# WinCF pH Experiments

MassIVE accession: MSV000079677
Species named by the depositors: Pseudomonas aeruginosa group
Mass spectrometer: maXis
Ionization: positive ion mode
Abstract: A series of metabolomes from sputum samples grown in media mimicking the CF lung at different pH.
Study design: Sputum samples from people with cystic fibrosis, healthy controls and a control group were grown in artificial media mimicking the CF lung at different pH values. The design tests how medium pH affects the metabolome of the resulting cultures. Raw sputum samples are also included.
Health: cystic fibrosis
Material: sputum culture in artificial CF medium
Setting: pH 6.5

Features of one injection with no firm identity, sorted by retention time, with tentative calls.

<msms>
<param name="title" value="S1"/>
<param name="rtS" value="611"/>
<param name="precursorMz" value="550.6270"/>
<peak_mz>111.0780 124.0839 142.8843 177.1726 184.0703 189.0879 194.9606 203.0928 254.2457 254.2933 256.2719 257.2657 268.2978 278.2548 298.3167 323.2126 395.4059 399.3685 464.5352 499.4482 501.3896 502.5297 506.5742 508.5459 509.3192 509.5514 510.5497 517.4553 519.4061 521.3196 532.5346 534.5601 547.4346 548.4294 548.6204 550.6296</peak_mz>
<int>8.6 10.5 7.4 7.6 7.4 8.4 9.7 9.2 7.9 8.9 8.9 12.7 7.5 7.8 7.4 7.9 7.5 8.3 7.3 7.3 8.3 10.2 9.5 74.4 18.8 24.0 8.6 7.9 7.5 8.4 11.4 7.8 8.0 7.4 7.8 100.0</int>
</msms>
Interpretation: Best ion formula, uncertain: C38H80N+. A better scan would help confirm this. Much of the strong signal is not assigned to this ion.

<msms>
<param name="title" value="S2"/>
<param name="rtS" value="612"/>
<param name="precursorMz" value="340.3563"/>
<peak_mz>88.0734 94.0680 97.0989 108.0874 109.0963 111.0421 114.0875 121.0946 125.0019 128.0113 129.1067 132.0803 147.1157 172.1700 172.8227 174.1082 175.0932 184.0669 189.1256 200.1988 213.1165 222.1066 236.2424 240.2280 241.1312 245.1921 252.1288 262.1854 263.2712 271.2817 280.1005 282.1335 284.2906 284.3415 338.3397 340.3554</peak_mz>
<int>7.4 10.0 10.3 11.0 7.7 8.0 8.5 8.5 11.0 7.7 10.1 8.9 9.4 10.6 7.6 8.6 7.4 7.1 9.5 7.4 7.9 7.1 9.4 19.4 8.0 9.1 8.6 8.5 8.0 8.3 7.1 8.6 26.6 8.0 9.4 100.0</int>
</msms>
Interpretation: Low-mass fragments fit 172.1700 C10H22NO+, 132.0803 C9H10N+. Formula: undetermined. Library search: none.

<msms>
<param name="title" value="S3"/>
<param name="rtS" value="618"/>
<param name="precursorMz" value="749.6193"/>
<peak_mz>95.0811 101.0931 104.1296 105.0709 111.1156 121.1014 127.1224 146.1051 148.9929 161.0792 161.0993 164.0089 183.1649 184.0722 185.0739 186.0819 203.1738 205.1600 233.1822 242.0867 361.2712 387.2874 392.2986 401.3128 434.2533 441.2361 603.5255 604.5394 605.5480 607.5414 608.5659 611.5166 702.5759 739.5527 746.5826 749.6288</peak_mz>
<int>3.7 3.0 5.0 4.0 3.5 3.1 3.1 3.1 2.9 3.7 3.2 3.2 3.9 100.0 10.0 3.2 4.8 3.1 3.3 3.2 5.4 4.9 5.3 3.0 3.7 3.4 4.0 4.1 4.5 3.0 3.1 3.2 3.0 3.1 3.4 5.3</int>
<annotation>"" "" "" "" "" "" "" "" "" "" "" "" "" "" "" "" "C10H23N2O2+" "" "" "" "" "" "" "" "" "" "" "C35H75NO4P+ loss of C6H11NO3" "" "" "" "" "" "" "" ""</annotation>
</msms>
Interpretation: Tentatively the lipid PC O-33:1 (C41H82NO7P, [M+NH4]+). (p = 0.57)

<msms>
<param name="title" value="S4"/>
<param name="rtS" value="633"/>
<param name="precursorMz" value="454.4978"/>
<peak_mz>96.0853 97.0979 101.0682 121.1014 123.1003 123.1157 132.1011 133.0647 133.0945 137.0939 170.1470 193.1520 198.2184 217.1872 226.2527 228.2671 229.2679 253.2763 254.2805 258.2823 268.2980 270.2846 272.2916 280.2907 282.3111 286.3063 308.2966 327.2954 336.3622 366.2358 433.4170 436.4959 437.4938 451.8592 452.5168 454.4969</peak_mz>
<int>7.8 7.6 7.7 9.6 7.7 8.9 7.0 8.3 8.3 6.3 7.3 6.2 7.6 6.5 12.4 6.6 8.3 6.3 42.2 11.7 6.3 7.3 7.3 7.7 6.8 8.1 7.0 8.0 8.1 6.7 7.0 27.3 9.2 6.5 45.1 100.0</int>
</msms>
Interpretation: Best ion formula, uncertain: C30H64NO+. A better scan would help confirm this.

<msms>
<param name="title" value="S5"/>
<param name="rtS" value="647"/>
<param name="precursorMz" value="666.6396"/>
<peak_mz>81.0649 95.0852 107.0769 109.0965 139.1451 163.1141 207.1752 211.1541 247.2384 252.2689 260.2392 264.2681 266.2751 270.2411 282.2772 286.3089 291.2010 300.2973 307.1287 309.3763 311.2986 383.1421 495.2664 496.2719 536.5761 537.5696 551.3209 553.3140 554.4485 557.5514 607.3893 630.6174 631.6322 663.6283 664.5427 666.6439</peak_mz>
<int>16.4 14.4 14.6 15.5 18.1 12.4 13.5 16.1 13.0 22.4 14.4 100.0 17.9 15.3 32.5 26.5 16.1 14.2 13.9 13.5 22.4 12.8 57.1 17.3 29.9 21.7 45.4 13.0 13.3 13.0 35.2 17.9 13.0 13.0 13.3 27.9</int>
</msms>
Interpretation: Tentatively the lipid Cer 42:1;O3 (C42H83NO4, [M+H]+).

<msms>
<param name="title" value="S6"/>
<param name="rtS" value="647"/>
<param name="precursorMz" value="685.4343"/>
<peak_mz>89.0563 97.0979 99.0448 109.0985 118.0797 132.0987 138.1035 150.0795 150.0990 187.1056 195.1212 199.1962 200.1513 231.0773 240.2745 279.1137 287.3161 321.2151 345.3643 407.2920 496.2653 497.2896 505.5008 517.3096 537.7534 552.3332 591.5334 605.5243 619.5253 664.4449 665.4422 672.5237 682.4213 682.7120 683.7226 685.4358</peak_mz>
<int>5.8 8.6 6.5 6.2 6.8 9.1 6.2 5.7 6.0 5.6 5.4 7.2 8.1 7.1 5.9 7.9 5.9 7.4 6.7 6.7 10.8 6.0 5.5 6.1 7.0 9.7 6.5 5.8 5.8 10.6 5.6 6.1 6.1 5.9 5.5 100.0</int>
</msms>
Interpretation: Best ion formula, uncertain: C42H63NaO4P+. This ion alone may not settle the call.

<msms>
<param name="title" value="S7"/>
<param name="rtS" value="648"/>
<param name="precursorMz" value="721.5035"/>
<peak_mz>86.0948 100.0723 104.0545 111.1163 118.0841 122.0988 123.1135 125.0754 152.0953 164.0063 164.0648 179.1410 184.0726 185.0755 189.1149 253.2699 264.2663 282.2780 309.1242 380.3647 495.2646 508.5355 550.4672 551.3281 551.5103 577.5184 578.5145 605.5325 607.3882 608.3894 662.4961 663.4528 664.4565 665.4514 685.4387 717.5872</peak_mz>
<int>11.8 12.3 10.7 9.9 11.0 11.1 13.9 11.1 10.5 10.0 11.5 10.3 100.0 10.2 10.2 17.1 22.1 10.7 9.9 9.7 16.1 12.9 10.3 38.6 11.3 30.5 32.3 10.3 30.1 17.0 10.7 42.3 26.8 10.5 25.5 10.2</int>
<annotation>"" "" "" "C8H15+" "" "" "" "" "" "" "" "" "" "" "" "" "" "C18H36NO+" "" "" "C30H40O4P+" "" "" "C34H48O4P+ loss of C10H22N2" "" "C40H67NO+•" "" "" "C38H56O4P+ loss of C6H14N2" "C37H55NO4P+ loss of C7H15N" "" "C42H64O4P+ loss of C2H6N2" "C42H65O4P+•" "" "" ""</annotation>
</msms>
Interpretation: Best ion formula, uncertain: C44H70N2O4P+. This ion alone may not settle the call. (p = 0.59)

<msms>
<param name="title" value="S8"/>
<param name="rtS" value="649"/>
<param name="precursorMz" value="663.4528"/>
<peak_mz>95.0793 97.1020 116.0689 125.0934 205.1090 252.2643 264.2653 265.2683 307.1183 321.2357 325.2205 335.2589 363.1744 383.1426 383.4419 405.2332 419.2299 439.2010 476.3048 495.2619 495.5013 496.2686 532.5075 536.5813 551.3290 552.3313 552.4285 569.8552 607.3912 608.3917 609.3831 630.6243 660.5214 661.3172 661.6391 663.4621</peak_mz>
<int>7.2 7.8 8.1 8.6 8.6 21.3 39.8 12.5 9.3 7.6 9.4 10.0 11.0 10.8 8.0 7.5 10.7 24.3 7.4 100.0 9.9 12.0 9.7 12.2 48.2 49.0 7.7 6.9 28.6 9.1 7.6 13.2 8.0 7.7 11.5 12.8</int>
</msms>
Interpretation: Ion formula C42H64O4P+; adduct and structure open. A better scan would help confirm this.

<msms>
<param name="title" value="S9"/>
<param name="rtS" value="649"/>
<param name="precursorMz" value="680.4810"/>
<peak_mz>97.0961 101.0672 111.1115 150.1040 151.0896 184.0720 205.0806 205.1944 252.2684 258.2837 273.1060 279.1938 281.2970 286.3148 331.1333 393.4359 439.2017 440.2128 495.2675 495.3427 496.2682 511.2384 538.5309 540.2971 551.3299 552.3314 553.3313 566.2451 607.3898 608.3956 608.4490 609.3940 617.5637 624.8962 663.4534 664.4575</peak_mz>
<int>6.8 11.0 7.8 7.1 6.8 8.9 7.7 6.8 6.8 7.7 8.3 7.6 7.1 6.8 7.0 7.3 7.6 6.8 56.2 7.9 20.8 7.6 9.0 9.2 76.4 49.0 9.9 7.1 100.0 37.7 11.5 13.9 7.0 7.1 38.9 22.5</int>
<annotation>"" "" "" "" "" "" "" "C15H25+" "C17H34N+" "" "" "" "" "" "" "" "C26H32O4P+" "" "C30H40O4P+ loss of C12H27N" "" "" "" "" "" "C34H48O4P+ loss of C8H19N" "" "" "" "C38H56O4P+ loss of C4H11N" "" "" "C37H56NO4P+•" "" "" "C42H64O4P+ loss of NH3" "C42H65O4P+•"</annotation>
</msms>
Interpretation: Likely Tris(2,4-di-tert-butylphenyl)phosphate, CC(C)(C)c1ccc(OP(=O)(Oc2ccc(C(C)(C)C)cc2C(C)(C)C)Oc2ccc(C(C)(C)C)cc2C(C)(C)C)c(C(C)(C)C)c1 (C42H63O4P, [M+NH4]+). Likely class: Organic phosphoric acids and derivatives. (p = 0.76).
Ranked candidates for C42H63O4P [M+NH4]+: Tris(2,4-di-tert-butylphenyl)phosphate, CC(C)(C)c1ccc(OP(=O)(Oc2ccc(C(C)(C)C)cc2C(C)(C)C)Oc2ccc(C(C)(C)C)cc2C(C)(C)C)c(C(C)(C)C)c1 0.76 | other 0.24

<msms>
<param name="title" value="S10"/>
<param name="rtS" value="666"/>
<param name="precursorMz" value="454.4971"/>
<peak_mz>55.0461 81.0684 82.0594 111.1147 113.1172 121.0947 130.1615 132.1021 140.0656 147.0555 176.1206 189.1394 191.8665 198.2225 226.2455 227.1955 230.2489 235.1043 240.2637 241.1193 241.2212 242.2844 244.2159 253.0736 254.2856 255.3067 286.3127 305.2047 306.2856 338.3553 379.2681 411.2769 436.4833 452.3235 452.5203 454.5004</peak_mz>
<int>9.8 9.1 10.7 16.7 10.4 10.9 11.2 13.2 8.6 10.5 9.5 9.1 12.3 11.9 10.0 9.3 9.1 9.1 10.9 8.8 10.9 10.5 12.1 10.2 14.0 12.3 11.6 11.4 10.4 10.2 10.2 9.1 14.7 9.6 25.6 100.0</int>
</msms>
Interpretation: Best ion formula, uncertain: C30H64NO+. A better scan would help confirm this.

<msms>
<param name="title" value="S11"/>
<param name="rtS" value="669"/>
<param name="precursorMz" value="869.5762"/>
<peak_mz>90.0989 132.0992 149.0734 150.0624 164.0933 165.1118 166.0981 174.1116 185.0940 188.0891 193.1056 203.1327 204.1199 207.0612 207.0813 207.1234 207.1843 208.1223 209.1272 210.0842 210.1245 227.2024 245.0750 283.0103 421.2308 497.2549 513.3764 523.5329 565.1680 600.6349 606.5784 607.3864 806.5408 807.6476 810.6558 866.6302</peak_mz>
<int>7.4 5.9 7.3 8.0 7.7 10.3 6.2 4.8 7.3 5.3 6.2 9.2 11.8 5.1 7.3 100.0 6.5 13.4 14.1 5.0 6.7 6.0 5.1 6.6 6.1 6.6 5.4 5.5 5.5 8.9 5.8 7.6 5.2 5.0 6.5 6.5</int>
<annotation>"" "" "" "" "" "C7H17O4+" "" "C8H16NO3+" "" "" "C8H17O5+" "" "" "C6H11N2O6+" "C15H11O+" "C9H19O5+" "C13H23N2+" "" "C11H17N2O2+" "" "" "" "C9H13N2O6+" "" "C22H33N2O6+" "" "" "" "" "" "C39H76NO3+" "C34H55O9+" "C45H76NO11+ loss of CH5NO2" "" "" ""</annotation>
</msms>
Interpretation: [M+H]+ of C46H80N2O13; a weak lead is Tilmicosin, CCC1OC(=O)CC(O)C(C)C(OC2OC(C)C(O)C(N(C)C)C2O)C(CCN2CC(C)CC(C)C2)CC(C)C(=O)C=CC(C)=CC1COC1OC(C)C(O)C(OC)C1OC or something close to it. (p = 0.62).
Ranked candidates for C46H80N2O13 [M+H]+: Tilmicosin, CCC1OC(=O)CC(O)C(C)C(OC2OC(C)C(O)C(N(C)C)C2O)C(CCN2CC(C)CC(C)C2)CC(C)C(=O)C=CC(C)=CC1COC1OC(C)C(O)C(OC)C1OC 0.62 | CCC1OC(=O)CC(O)C(C)C(OC2OC(C)C(O)C(N(C)C)C2O)C(CCN2CCCCCCC2)CC(C)C(=O)C=CC(C)=CC1COC1OC(C)C(O)C(OC)C1OC 0.04 | other 0.34

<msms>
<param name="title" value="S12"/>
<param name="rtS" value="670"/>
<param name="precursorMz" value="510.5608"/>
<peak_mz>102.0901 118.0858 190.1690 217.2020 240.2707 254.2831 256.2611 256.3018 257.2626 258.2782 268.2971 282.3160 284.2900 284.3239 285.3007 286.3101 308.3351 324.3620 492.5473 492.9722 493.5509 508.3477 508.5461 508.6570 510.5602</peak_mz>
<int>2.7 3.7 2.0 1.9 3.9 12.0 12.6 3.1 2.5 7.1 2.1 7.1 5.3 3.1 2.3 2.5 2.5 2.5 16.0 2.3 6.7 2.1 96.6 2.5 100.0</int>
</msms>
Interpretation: Ion formula C34H72NO+; adduct and structure open.

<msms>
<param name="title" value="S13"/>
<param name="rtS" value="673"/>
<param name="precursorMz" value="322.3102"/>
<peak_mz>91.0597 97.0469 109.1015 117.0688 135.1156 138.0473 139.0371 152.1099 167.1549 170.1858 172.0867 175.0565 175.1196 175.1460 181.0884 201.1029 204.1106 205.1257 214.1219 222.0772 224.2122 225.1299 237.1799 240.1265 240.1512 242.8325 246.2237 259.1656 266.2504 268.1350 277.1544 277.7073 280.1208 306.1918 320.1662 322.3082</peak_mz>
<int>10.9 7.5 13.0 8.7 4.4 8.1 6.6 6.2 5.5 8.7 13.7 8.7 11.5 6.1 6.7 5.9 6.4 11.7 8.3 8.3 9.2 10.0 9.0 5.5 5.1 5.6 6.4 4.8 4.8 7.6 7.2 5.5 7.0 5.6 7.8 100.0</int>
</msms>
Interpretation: Best ion formula, uncertain: C21H40NO+.

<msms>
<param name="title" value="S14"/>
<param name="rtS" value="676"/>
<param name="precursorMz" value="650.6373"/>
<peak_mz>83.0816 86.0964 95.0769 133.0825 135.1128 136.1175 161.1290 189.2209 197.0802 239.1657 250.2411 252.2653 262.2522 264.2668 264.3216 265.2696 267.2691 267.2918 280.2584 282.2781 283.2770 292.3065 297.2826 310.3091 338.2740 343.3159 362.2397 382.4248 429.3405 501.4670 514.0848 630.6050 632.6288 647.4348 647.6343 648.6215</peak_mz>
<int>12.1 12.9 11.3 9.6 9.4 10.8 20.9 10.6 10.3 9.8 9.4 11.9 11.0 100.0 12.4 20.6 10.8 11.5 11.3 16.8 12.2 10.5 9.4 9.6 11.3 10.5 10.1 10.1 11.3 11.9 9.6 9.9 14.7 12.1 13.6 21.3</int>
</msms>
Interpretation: Precursor loses H2O to 632.6288. Low-mass fragments fit 86.0964 C5H12N+. Formula: undetermined. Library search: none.

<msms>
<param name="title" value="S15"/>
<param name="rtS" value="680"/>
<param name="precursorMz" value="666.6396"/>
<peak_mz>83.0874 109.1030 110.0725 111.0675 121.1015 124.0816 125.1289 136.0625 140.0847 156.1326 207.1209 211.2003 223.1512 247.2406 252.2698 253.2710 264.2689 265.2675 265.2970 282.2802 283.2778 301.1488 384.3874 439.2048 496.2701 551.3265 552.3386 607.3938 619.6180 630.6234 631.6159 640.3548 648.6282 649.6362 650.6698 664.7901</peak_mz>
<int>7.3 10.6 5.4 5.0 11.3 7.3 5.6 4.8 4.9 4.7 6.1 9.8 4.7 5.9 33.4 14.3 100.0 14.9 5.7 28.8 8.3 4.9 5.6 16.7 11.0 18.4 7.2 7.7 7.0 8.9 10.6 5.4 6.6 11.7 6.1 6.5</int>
<annotation>"" "" "" "" "C9H13+" "" "" "" "" "" "" "" "" "C18H31+" "C17H34N+" "" "C18H34N+" "" "" "C18H36NO+" "" "" "" "" "" "" "" "" "" "" "" "" "C42H82NO3+ loss of H2O" "" "" ""</annotation>
</msms>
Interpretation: Likely the lipid Cer 42:1;O3 (C42H83NO4, [M+H]+). (p = 0.74)

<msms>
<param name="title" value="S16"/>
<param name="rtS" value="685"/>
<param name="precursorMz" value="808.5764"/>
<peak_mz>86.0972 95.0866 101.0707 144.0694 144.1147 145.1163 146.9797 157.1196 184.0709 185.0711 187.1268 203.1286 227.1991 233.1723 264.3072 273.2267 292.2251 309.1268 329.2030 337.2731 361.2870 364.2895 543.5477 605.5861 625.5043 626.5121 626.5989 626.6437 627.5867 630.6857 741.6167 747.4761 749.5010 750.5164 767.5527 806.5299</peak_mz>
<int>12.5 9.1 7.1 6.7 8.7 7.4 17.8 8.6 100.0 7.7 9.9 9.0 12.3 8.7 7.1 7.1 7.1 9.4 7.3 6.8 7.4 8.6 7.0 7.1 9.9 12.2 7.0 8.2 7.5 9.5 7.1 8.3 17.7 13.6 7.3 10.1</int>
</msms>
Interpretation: Precursor loses C3H9N to 749.5010. Low-mass fragments fit 101.0707 C4H9N2O+, 86.0972 C5H12N+. Formula: undetermined. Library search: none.
